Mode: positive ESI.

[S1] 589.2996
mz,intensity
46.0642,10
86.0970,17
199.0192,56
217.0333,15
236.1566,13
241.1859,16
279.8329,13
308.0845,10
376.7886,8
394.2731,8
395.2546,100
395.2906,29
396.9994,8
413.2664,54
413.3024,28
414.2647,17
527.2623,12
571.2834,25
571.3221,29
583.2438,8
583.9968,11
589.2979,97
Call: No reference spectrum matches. No formula scored well. By mass alone: 86.0970 C5H12N+. Commonly read as 86.0970 (leucine or isoleucine immonium), though other structures fit.

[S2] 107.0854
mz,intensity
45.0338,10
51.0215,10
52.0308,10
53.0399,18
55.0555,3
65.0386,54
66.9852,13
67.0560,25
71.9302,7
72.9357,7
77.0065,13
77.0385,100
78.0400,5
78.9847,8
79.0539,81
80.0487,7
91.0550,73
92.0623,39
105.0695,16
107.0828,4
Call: Best ion formula, uncertain: C8H11+. The call may need more than this one scan. Estimated probability 0.64.
Peak assignments: 65.0386 C5H5+ (C3H6 lost) | 77.0385 C6H5+ (C2H6 lost) | 79.0539 C6H7+ (C2H4 lost) | 91.0550 C7H7+ (CH4 lost) | 92.0623 C7H8+•

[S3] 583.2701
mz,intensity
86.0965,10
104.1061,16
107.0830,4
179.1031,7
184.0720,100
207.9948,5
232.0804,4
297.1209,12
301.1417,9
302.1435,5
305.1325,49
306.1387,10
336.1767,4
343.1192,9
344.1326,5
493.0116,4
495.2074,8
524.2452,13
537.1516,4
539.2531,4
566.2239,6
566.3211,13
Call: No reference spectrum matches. No formula scored well. By mass alone: 104.1061 C5H14NO+, 86.0965 C5H12N+. Commonly read as 104.1061 (choline), though other structures fit.

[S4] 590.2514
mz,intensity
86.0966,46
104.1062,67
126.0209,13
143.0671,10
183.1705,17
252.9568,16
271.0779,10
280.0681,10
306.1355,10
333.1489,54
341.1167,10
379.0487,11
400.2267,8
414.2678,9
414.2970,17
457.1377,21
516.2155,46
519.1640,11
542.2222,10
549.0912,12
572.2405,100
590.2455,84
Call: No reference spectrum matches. No formula scored well. Mass differences fit H2O to 572.2405. By mass alone: 104.1062 C5H14NO+, 86.0966 C5H12N+. Commonly read as 104.1062 (choline), 86.0966 (leucine or isoleucine immonium), though other structures fit.

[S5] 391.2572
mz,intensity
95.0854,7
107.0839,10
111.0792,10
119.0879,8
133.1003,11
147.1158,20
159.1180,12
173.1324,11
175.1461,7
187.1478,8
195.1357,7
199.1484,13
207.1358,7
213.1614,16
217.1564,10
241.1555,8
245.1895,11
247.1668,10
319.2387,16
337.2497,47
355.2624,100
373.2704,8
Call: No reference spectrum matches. No formula scored well. By mass alone: 173.1324 C13H17+, 147.1158 C11H15+, 133.1003 C10H13+, 95.0854 C7H11+.

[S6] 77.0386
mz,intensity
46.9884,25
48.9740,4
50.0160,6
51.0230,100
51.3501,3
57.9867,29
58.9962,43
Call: Best ion formula, uncertain: C6H5+. The call may need more than this one scan. Estimated probability 0.63.
Peak assignments: 51.0230 C4H3+ (C2H2 lost)

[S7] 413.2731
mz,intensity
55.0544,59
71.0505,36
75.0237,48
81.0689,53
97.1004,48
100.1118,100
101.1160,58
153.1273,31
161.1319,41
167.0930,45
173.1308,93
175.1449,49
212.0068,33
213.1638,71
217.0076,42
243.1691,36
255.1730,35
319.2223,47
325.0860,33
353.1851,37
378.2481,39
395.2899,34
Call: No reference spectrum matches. No formula scored well. By mass alone: 161.1319 C12H17+, 153.1273 C10H17O+, 100.1118 C6H14N+, 97.1004 C7H13+, 55.0544 C4H7+.

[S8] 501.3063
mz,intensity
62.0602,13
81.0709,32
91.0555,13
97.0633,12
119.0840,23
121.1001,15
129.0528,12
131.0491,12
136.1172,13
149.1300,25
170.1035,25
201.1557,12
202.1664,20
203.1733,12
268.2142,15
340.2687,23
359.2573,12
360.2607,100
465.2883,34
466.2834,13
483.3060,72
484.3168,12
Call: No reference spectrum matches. No formula scored well. By mass alone: 62.0602 C2H8NO+.

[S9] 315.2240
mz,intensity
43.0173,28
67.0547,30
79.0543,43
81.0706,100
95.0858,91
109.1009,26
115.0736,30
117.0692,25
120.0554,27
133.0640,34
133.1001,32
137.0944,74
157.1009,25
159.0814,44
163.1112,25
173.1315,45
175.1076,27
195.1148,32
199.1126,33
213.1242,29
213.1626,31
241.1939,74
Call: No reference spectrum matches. No formula scored well. By mass alone: 109.1009 C8H13+, 95.0858 C7H11+, 81.0706 C6H9+, 79.0543 C6H7+, 67.0547 C5H7+, 43.0173 C2H3O+.

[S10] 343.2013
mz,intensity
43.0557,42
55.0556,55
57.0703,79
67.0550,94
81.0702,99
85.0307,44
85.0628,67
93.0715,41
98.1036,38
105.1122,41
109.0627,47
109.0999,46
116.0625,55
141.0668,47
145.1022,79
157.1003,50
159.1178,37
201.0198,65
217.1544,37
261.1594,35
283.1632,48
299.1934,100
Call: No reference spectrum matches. No formula scored well. By mass alone: 157.1003 C12H13+, 81.0702 C6H9+, 57.0703 C4H9+.

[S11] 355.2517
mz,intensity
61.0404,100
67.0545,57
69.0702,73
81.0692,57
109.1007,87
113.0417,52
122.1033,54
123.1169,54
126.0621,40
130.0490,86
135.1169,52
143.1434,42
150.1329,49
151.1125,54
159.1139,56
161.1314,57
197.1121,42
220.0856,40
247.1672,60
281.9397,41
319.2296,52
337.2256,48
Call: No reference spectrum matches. No formula scored well. By mass alone: 161.1314 C12H17+, 143.1434 C9H19O+, 135.1169 C10H15+, 130.0490 C5H8NO3+, 123.1169 C9H15+, 109.1007 C8H13+, 81.0692 C6H9+, 69.0702 C5H9+, 67.0545 C5H7+.

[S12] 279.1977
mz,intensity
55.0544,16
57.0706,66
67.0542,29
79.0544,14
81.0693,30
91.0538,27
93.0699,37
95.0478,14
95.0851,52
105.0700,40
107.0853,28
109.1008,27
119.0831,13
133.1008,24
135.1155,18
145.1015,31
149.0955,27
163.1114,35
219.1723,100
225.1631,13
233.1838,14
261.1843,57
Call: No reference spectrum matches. No formula scored well. By mass alone: 145.1015 C11H13+, 79.0544 C6H7+, 67.0542 C5H7+, 57.0706 C4H9+, 55.0544 C4H7+.

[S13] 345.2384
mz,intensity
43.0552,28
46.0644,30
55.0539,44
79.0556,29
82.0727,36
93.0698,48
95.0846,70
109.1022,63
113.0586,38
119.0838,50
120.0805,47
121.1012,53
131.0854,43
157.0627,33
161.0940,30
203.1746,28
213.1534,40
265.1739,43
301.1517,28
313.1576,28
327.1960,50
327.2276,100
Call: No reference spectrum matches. No formula scored well. Mass differences fit H2O to 327.2276. By mass alone: 131.0854 C10H11+, 121.1012 C9H13+, 120.0805 C8H10N+, 95.0846 C7H11+, 93.0698 C7H9+, 55.0539 C4H7+, 46.0644 C2H8N+. Commonly read as 120.0805 (phenylalanine immonium), though other structures fit.

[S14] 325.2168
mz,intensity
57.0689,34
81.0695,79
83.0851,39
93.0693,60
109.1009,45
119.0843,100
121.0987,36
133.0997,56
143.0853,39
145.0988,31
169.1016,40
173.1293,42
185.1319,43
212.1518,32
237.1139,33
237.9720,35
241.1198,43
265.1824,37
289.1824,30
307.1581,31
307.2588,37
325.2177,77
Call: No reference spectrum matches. No formula scored well. By mass alone: 169.1016 C13H13+, 143.0853 C11H11+, 109.1009 C8H13+, 93.0693 C7H9+, 83.0851 C6H11+, 81.0695 C6H9+.

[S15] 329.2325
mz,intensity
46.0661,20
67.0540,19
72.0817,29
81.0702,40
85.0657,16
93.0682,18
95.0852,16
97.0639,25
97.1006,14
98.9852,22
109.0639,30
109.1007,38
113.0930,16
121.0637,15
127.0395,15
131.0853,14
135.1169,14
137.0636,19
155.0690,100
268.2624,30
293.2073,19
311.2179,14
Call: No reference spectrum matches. No formula scored well. By mass alone: 135.1169 C10H15+, 127.0395 C6H7O3+, 109.1007 C8H13+, 97.1006 C7H13+, 95.0852 C7H11+, 81.0702 C6H9+, 67.0540 C5H7+.

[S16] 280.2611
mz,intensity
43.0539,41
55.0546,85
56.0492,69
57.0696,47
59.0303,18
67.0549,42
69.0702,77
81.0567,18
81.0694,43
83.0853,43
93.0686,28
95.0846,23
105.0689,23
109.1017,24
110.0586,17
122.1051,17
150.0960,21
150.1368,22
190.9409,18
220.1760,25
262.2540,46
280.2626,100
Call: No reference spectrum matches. No formula scored well. By mass alone: 95.0846 C7H11+, 81.0694 C6H9+, 69.0702 C5H9+, 67.0549 C5H7+, 57.0696 C4H9+, 56.0492 C3H6N+, 55.0546 C4H7+, 43.0539 C3H7+.

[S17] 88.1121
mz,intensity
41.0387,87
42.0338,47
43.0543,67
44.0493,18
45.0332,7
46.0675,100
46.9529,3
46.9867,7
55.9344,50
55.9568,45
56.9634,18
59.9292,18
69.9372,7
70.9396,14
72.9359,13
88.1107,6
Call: C5H14N+; most likely C5H13N as [M+H]+. No structure assigned. Some main peaks are unassigned, so the spectrum may be mixed.

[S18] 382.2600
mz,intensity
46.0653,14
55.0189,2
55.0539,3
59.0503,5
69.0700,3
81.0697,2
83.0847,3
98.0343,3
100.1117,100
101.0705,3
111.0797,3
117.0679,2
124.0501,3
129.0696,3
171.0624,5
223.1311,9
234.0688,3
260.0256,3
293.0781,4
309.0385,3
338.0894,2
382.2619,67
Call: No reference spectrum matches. No formula scored well. By mass alone: 100.1117 C6H14N+, 46.0653 C2H8N+.

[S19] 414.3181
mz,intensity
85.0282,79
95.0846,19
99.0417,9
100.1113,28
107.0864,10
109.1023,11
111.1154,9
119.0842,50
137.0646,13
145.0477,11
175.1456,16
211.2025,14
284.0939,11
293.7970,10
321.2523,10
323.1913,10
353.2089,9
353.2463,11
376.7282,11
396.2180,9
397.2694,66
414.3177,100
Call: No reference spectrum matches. No formula scored well. By mass alone: 100.1113 C6H14N+, 95.0846 C7H11+, 85.0282 C4H5O2+.

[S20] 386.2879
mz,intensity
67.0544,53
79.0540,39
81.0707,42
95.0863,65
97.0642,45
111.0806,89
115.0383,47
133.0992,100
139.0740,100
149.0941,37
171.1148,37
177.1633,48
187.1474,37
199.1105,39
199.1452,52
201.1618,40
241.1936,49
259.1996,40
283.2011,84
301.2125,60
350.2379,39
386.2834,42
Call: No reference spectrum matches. No formula scored well. By mass alone: 115.0383 C5H7O3+, 111.0806 C7H11O+, 79.0540 C6H7+, 67.0544 C5H7+.

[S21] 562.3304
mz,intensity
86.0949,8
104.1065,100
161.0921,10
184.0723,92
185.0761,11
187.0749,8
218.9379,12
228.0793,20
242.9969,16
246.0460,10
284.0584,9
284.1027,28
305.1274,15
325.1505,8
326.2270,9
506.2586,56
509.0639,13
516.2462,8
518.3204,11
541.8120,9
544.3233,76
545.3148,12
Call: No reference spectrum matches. No formula scored well. By mass alone: 161.0921 C6H13N2O3+, 104.1065 C5H14NO+. Commonly read as 104.1065 (choline), though other structures fit.

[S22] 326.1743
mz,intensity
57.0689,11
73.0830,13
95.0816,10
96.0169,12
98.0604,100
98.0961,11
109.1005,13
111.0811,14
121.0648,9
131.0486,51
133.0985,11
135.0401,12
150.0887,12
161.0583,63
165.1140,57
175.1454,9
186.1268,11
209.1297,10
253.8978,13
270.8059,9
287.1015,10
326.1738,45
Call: C20H24NO3+; most likely C20H23NO3 as [M+H]+. No structure assigned. Estimated probability 0.78.
Peak assignments: 57.0689 C4H9+ | 98.0604 C5H8NO+ | 98.0961 C6H12N+ | 109.1005 C8H13+ | 111.0811 C7H11O+ | 121.0648 C8H9O+ | 131.0486 C9H7O+ | 165.1140 C10H15NO+• | 186.1268 C13H16N+ | 326.1738 C20H24NO3+ (precursor)
Ranked candidates for C20H23NO3 [M+H]+: 37% O=C(C=CC=CCCC=Cc1ccc2c(c1)OCO2)N1CCCC1 | 63% none of these

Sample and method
Sample origin: Homo sapiens
Mass spectrometer: 6545 Q-TOF LC/MS
Dataset: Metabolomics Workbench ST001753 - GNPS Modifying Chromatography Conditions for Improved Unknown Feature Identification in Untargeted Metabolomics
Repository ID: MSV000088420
